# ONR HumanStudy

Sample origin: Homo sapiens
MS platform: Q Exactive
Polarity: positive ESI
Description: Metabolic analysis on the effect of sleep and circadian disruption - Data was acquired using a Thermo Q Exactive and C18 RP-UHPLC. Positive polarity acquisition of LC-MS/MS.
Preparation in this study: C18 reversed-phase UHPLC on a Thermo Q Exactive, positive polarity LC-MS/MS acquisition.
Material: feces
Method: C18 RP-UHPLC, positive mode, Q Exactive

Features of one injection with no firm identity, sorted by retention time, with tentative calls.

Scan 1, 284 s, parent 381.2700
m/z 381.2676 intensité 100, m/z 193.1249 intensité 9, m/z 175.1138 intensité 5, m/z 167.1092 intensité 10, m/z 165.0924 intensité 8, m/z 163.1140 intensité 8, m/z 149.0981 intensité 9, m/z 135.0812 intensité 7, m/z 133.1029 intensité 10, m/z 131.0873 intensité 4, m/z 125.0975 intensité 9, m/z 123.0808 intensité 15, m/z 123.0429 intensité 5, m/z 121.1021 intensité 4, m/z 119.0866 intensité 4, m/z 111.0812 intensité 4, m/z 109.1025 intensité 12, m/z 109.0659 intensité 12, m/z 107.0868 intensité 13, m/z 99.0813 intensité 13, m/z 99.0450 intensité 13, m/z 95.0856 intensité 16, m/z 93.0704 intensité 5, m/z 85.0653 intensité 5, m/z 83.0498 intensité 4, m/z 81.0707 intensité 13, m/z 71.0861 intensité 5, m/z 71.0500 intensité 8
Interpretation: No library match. Formula: undetermined. Small ions: 135.0812 C9H11O+, 121.1021 C9H13+, 119.0866 C9H11+, 111.0812 C7H11O+, 109.1025 C8H13+, 109.0659 C7H9O+, 107.0868 C8H11+, 99.0813 C6H11O+, 99.0450 C5H7O2+, 95.0856 C7H11+, 93.0704 C7H9+, 83.0498 C5H7O+, 81.0707 C6H9+, 71.0861 C5H11+, 71.0500 C4H7O+.

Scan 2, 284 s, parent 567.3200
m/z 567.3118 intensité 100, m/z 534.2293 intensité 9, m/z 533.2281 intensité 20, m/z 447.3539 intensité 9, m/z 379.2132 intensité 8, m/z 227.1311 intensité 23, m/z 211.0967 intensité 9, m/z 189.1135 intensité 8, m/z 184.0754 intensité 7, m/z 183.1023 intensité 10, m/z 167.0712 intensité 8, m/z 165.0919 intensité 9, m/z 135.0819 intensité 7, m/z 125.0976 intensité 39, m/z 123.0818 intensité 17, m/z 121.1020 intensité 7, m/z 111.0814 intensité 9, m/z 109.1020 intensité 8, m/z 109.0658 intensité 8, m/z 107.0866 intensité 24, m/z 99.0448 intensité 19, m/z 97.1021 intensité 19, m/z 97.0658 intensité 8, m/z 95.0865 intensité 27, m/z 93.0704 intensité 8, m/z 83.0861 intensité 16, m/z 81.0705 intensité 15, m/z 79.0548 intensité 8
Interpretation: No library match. Formula: undetermined. Small ions: 121.1020 C9H13+, 111.0814 C7H11O+, 109.1020 C8H13+, 109.0658 C7H9O+, 107.0866 C8H11+, 99.0448 C5H7O2+, 97.1021 C7H13+, 97.0658 C6H9O+, 95.0865 C7H11+, 93.0704 C7H9+, 83.0861 C6H11+, 81.0705 C6H9+, 79.0548 C6H7+.

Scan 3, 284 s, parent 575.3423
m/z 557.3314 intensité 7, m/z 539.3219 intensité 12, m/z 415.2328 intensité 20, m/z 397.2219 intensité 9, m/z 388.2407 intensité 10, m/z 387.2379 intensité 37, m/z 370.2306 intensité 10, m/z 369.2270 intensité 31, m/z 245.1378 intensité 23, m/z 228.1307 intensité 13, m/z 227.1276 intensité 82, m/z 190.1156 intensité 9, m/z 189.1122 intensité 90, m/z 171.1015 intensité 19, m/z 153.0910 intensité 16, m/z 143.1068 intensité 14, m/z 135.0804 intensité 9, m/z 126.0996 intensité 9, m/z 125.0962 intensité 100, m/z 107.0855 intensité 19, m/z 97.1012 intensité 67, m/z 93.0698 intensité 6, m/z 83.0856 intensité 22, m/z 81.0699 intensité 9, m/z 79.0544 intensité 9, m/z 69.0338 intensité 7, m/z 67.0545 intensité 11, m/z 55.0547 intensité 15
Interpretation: Best ion formula, uncertain: C29H51O11+.
Peak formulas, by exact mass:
m/z 55.0547 C4H7+
m/z 67.0545 C5H7+
m/z 69.0338 C4H5O+
m/z 79.0544 C6H7+
m/z 81.0699 C6H9+
m/z 83.0856 C6H11+
m/z 93.0698 C7H9+
m/z 97.1012 C7H13+
m/z 107.0855 C8H11+
m/z 135.0804 C9H11O+
m/z 143.1068 C8H15O2+
m/z 153.0910 C9H13O2+
m/z 171.1015 C9H15O3+
m/z 189.1122 C9H17O4+
m/z 227.1276 C12H19O4+
m/z 245.1378 C12H21O5+
m/z 369.2270 C20H33O6+
m/z 387.2379 C20H35O7+ loss of C9H16O4
m/z 397.2219 C21H33O7+ loss of C8H18O4
m/z 415.2328 C21H35O8+ loss of C8H16O3
m/z 539.3219 C29H47O9+ loss of 2 H2O
m/z 557.3314 C29H49O10+ loss of H2O

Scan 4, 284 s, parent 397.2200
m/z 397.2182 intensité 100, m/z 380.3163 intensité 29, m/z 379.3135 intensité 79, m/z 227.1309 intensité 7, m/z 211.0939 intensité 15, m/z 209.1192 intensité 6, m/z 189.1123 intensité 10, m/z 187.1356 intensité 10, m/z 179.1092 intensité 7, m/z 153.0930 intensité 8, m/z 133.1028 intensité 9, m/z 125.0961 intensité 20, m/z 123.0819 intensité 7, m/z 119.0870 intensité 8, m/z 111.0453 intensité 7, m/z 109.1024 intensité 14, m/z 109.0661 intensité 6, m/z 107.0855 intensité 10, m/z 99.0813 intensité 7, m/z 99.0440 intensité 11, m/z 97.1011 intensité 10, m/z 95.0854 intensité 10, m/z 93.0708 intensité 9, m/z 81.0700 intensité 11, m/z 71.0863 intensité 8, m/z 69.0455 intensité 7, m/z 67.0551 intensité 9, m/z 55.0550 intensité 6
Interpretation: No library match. Formula: undetermined. Small ions: 111.0453 C6H7O2+, 109.1024 C8H13+, 107.0855 C8H11+, 99.0813 C6H11O+, 97.1011 C7H13+, 95.0854 C7H11+, 93.0708 C7H9+, 81.0700 C6H9+, 71.0863 C5H11+, 69.0455 C3H5N2+, 67.0551 C5H7+, 55.0550 C4H7+.

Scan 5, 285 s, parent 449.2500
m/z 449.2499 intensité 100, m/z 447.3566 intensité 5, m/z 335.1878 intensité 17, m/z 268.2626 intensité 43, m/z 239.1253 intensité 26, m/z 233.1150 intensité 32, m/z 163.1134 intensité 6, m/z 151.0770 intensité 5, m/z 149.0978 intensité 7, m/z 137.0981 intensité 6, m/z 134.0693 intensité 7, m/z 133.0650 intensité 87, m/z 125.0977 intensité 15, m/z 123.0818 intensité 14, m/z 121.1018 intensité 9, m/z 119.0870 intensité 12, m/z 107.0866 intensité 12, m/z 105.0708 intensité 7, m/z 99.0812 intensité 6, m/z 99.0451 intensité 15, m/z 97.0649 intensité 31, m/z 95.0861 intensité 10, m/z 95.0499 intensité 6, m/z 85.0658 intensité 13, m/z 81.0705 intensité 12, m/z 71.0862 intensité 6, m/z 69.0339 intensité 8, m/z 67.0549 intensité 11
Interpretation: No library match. Formula: undetermined. Small ions: 121.1018 C9H13+, 107.0866 C8H11+, 105.0708 C8H9+, 99.0812 C6H11O+, 99.0451 C5H7O2+, 95.0861 C7H11+, 95.0499 C6H7O+, 85.0658 C5H9O+, 81.0705 C6H9+, 71.0862 C5H11+, 67.0549 C5H7+.

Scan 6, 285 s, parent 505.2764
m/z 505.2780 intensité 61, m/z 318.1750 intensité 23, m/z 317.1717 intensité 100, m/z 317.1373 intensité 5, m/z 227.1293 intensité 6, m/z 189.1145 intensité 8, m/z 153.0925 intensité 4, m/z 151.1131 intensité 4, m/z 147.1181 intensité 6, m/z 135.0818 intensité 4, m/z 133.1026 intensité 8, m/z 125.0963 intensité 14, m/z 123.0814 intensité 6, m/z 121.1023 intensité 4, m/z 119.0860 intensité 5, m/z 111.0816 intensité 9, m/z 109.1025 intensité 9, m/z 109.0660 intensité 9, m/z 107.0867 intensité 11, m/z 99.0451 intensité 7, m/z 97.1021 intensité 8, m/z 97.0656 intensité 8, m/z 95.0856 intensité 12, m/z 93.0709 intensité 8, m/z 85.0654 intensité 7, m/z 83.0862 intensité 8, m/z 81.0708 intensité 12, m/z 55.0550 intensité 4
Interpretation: C26H42NaO8+; most likely C26H42O8 as [M+Na]+. No structure assigned. A better scan would help confirm this.
Peak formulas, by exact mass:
m/z 55.0550 C4H7+
m/z 81.0708 C6H9+
m/z 83.0862 C6H11+
m/z 85.0654 C5H9O+
m/z 93.0709 C7H9+
m/z 95.0856 C7H11+
m/z 97.0656 C6H9O+
m/z 97.1021 C7H13+
m/z 99.0451 C5H7O2+
m/z 107.0867 C8H11+
m/z 109.0660 C7H9O+
m/z 111.0816 C7H11O+
m/z 119.0860 C9H11+
m/z 121.1023 C9H13+
m/z 147.1181 C11H15+
m/z 151.1131 C10H15O+
m/z 227.1293 C12H19O4+
m/z 317.1373 C16H22NaO5+ loss of C10H20O3
m/z 317.1717 C17H26NaO4+ loss of C9H16O4
m/z 505.2780 precursor

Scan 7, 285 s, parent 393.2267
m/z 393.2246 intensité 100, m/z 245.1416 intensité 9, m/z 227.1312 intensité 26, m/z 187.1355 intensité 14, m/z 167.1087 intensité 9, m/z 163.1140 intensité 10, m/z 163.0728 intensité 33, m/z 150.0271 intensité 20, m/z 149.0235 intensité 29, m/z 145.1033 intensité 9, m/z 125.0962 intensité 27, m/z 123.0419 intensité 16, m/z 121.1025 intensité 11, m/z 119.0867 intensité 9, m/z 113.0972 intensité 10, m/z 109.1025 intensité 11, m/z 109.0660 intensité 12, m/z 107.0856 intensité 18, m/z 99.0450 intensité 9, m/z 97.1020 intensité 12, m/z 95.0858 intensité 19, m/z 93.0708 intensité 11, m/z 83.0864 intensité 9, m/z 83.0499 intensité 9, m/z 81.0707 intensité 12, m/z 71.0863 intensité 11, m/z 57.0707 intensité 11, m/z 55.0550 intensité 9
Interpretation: Best ion formula, uncertain: C22H33O6+.
Peak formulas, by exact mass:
m/z 55.0550 C4H7+
m/z 57.0707 C4H9+
m/z 71.0863 C5H11+
m/z 81.0707 C6H9+
m/z 83.0499 C5H7O+
m/z 83.0864 C6H11+
m/z 93.0708 C7H9+
m/z 95.0858 C7H11+
m/z 97.1020 C7H13+
m/z 99.0450 C5H7O2+
m/z 107.0856 C8H11+
m/z 109.0660 C7H9O+
m/z 113.0972 C7H13O+
m/z 119.0867 C9H11+
m/z 149.0235 C8H5O3+
m/z 393.2246 precursor

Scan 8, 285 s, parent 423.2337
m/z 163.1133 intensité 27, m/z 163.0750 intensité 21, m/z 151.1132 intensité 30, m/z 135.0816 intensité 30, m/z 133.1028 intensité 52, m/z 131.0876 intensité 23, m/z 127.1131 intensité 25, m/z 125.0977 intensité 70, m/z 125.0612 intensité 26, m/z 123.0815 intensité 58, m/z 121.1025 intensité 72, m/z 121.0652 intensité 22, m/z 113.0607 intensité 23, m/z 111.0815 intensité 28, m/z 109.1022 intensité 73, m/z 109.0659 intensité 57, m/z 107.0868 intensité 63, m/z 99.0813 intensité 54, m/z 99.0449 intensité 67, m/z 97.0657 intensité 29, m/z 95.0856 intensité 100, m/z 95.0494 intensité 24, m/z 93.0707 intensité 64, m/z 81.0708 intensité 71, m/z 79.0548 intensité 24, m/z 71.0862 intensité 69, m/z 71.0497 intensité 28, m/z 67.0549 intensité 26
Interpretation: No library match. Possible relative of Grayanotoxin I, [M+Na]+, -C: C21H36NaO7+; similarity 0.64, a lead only. Formula: undetermined. Small ions: 135.0816 C9H11O+, 121.1025 C9H13+, 113.0607 C6H9O2+, 111.0815 C7H11O+, 109.1022 C8H13+, 109.0659 C7H9O+, 107.0868 C8H11+, 99.0813 C6H11O+, 99.0449 C5H7O2+, 97.0657 C6H9O+, 95.0856 C7H11+, 93.0707 C7H9+, 81.0708 C6H9+, 79.0548 C6H7+, 71.0862 C5H11+, 67.0549 C5H7+.
